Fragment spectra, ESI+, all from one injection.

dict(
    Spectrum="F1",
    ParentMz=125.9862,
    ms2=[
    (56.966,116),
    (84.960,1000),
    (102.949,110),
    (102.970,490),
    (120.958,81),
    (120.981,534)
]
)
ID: Likely inorganic or metal-containing ion. Retention time: 1346 s.

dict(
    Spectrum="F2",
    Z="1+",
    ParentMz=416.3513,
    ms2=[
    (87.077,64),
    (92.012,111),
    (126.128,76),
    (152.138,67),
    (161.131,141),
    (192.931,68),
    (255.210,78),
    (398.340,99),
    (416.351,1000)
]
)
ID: Composition C27H46NO2+; not identified further. Retention time: 1358 s.

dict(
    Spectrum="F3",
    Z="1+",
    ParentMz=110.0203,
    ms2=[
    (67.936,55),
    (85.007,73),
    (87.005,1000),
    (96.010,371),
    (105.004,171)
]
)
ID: Reads as magnesium adduct ion (MgC2H4N3O+). Retention time: 1363 s.

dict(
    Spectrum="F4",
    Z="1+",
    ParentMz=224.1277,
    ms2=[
    (58.066,105,"C3H8N+"),
    (61.055,74),
    (70.065,65,"C4H8N+"),
    (79.055,82,"C6H7+"),
    (93.070,249,"C7H9+"),
    (121.065,323,"C8H9O+"),
    (155.974,301),
    (165.054,435,"C9H9O3+"),
    (170.206,120),
    (177.956,208),
    (178.938,71),
    (200.972,302),
    (224.128,1000,"precursor")
]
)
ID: Tentative composition C12H18NO3+. Retention time: 1345 s.

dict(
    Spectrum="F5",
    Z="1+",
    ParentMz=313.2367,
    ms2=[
    (67.055,191,"C5H7+"),
    (71.086,475,"C5H11+"),
    (81.071,228,"C6H9+"),
    (83.086,110,"C6H11+"),
    (93.070,155,"C7H9+"),
    (95.086,151,"C7H11+"),
    (99.081,399,"C6H11O+"),
    (107.086,148,"C8H11+"),
    (109.102,180,"C8H13+"),
    (127.112,163,"C8H15O+"),
    (135.117,171,"C10H15+"),
    (141.127,627,"C9H17O+"),
    (151.112,140,"C10H15O+"),
    (163.111,150,"C11H15O+"),
    (169.122,203,"C10H17O2+"),
    (277.216,477),
    (295.226,1000),
    (313.237,198,"precursor")
]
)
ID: Composition C18H33O4+; not identified further. Retention time: 1360 s.

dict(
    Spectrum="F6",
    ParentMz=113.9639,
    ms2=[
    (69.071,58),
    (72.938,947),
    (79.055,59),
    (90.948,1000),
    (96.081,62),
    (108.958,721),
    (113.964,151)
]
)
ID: Reads as iron adduct ion (FeC2H4NO+). Retention time: 1338 s.

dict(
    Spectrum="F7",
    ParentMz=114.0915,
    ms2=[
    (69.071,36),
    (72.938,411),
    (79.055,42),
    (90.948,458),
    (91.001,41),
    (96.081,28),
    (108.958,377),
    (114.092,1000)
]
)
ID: Tentative composition C6H12NO+. Some main peaks are unassigned, so the spectrum may be mixed. Retention time: 1350 s.

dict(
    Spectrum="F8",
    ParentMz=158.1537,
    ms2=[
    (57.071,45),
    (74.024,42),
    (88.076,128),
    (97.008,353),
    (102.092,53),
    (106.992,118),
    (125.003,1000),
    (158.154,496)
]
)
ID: Likely formula C9H19NO ([M+H]+, ion C9H20NO+). Some main peaks are unassigned, so the spectrum may be mixed. Retention time: 1335 s.

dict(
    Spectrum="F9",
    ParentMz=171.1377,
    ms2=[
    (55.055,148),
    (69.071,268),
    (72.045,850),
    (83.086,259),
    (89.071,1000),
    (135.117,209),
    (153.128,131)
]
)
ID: Likely formula C10H18O2 ([M+H]+, ion C10H19O2+). Retention time: 1361 s.

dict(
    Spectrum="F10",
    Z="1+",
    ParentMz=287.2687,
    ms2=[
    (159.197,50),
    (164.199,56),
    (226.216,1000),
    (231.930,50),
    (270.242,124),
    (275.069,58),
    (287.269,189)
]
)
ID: Likely formula C16H34N2O2 ([M+H]+, ion C16H35N2O2+). Retention time: 1341 s.

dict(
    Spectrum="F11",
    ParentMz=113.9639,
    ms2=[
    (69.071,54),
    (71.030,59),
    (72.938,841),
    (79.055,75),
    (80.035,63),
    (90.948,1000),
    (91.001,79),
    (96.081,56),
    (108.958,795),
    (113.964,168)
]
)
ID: Reads as iron adduct ion (FeC2H4NO+). Retention time: 1361 s.

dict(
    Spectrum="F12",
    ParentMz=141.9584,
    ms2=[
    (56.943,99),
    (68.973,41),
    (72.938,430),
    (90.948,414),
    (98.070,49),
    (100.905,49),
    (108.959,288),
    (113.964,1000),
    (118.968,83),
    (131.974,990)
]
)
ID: Likely inorganic or metal-containing ion. Retention time: 1328 s.

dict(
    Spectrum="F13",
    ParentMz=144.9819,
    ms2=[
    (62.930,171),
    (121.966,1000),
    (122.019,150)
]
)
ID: Likely inorganic or metal-containing ion. Retention time: 1354 s.

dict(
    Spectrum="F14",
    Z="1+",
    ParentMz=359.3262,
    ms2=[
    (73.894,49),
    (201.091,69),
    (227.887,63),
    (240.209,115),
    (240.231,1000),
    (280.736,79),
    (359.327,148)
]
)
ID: Tentative composition C20H43N2O3+. Another ion of the same compound would help confirm this. Retention time: 1330 s.

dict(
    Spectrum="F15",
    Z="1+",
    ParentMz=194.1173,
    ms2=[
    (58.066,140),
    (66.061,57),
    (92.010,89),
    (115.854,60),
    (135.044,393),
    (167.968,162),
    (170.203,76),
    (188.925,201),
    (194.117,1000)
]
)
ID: Composition C11H16NO2+; not identified further. Retention time: 1324 s.

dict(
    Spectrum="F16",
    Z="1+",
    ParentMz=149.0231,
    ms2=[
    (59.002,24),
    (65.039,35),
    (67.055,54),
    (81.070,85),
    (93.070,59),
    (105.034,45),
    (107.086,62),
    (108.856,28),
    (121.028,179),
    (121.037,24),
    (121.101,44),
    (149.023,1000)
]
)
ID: Composition C8H5O3+; not identified further. A better scan would help confirm this. Retention time: 1347 s.

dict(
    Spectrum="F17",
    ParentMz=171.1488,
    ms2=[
    (55.055,87,"C4H7+"),
    (58.033,44),
    (69.071,131,"C5H9+"),
    (72.045,405,"C3H6NO+"),
    (74.987,46),
    (83.086,212,"C6H11+"),
    (89.071,685,"C3H9N2O+"),
    (92.009,70),
    (92.014,70),
    (97.065,62,"C6H9O+"),
    (111.117,72,"C8H15+"),
    (135.117,110),
    (145.912,52),
    (171.149,1000,"precursor")
]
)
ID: Tentatively 3-Cyclohexyl-1,1-dimethylurea, CN(C)C(=O)NC1CCCCC1 (C9H18N2O, [M+H]+). Retention time: 1354 s.
Candidates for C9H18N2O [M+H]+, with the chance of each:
3-Cyclohexyl-1,1-dimethylurea, CN(C)C(=O)NC1CCCCC1 (59%)
other (41%)

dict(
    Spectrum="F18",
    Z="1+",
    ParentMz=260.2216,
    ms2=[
    (52.033,50),
    (70.066,114,"C4H8N+"),
    (71.086,92,"C5H11+ (*CCCCC)"),
    (88.076,537,"C4H10NO+"),
    (106.087,1000,"C4H12NO2+ (*N(CCO)CCO)"),
    (170.217,81),
    (199.170,204,"C12H23O2+"),
    (260.221,240,"precursor")
]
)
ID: Likely N,N-bis(2-hydroxyethyl)decanamide, CCCCCCCCCC(=O)N(CCO)CCO (C14H29NO3, [M+H]+). Class: Fatty Acyls. Retention time: 1351 s.
Candidates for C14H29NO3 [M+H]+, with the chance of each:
N,N-bis(2-hydroxyethyl)decanamide, CCCCCCCCCC(=O)N(CCO)CCO (76%)
other (24%)

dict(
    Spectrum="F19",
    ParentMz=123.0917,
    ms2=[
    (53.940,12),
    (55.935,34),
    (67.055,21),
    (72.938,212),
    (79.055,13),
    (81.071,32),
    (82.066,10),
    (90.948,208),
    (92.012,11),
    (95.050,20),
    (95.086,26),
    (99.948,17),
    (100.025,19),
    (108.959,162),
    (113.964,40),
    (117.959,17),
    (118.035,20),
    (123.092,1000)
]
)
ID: Tentative composition C7H11N2+. The call may need more than this one scan. Retention time: 1364 s.

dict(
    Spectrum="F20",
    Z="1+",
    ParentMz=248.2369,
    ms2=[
    (58.066,122,"C3H8N+ dimethyliminium"),
    (91.055,609,"C7H7+ benzyl/tropylium"),
    (156.175,242,"C10H22N+"),
    (248.237,1000,"precursor")
]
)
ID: Likely Benzyl-dimethyl-octylammonium, CCCCCCCC[N+](C)(C)Cc1ccccc1 (C17H30N, [M]+). Class: Benzene and substituted derivatives. Retention time: 1336 s.
Candidates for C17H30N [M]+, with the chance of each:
Benzyl-dimethyl-octylammonium, CCCCCCCC[N+](C)(C)Cc1ccccc1 (77%)
other (23%)

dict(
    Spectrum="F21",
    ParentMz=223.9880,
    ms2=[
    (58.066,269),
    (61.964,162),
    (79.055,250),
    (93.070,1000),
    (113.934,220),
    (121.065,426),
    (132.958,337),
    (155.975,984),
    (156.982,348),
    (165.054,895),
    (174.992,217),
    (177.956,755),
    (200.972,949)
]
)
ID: Likely inorganic or metal-containing ion. A better scan would help confirm this. Retention time: 1354 s.

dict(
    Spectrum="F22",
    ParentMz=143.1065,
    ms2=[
    (55.019,123,"C3H3O+"),
    (55.055,117,"C4H7+"),
    (73.029,1000,"C3H5O2+"),
    (83.086,78,"C6H11+"),
    (97.102,130,"C7H13+"),
    (137.971,89),
    (143.107,60,"precursor")
]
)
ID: Tentatively the lipid FA 8:1 (C8H14O2, [M+H]+). Retention time: 1350 s.

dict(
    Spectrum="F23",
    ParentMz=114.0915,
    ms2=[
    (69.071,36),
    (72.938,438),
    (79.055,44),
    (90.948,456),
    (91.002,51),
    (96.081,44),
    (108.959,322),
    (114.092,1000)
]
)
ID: Tentative composition C6H12NO+. Some main peaks are unassigned, so the spectrum may be mixed. Retention time: 1327 s.

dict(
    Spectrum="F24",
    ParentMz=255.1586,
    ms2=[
    (55.013,52),
    (57.071,145,"C4H9+"),
    (67.881,57),
    (92.014,79),
    (109.101,197,"C8H13+"),
    (139.075,80,"C8H11O2+"),
    (149.132,189,"C11H17+"),
    (167.143,81,"C11H19O+"),
    (195.137,1000,"C12H19O2+"),
    (255.158,148,"precursor")
]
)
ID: Likely formula C14H22O4 ([M+H]+, ion C14H23O4+). Retention time: 1365 s.

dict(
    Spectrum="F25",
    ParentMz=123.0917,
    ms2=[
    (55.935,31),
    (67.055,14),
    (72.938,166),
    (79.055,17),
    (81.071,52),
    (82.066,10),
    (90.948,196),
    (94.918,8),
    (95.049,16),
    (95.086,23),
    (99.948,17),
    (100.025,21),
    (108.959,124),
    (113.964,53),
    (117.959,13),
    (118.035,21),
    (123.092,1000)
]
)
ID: Tentative composition C7H11N2+. The call may need more than this one scan. Retention time: 1342 s.

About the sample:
Acquired on: Q Exactive
Method: iterative inclusion list acquisition
Material: sewage sludge
Data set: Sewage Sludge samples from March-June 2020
